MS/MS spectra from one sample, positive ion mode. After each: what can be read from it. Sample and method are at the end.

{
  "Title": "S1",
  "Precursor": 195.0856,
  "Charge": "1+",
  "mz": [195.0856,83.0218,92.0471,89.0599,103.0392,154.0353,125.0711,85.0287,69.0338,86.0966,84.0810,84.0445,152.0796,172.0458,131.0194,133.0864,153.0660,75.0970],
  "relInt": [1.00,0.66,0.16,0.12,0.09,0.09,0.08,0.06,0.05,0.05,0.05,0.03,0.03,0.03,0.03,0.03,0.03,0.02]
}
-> Tentative composition C6H12N4NaO2+. This scan alone may not settle the call. Estimated probability 0.81. It comes off at 21 s.
Candidates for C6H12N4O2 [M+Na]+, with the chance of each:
- NC(=O)NC1CCCN1C(N)=O (in silico) 0.11
- Crotonylidene diurea, CC1CC(NC(N)=O)NC(=O)N1 0.08
- other 0.81

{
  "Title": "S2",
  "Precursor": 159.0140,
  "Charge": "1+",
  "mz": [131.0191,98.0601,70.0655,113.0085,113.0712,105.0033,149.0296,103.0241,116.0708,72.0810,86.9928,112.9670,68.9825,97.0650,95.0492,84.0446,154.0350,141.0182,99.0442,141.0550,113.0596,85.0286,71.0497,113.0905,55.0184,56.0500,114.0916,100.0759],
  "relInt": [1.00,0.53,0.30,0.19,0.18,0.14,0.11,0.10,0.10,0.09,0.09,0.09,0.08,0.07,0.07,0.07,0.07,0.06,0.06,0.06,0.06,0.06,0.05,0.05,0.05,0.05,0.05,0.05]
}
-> Neutral losses: CO to 131.0191, CH2O2 to 113.0085. It comes off at 21 s.

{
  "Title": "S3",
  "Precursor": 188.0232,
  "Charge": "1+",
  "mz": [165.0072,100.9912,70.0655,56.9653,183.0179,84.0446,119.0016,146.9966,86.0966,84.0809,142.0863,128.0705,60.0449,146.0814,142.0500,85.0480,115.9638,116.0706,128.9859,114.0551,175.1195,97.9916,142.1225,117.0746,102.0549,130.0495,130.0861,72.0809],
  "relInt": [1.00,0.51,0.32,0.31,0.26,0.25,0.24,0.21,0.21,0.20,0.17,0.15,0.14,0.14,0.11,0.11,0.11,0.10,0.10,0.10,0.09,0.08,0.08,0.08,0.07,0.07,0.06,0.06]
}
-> Reads as calcium adduct ion (CaC5H10NO4+). Estimated probability 0.71. It comes off at 20 s.

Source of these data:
Sample origin: Homo sapiens
MS platform: Q Exactive
Material: skin swab
Title: Pharm vs Control Skin study
Keywords: Skin, Metabolomics, Drugs
Accession: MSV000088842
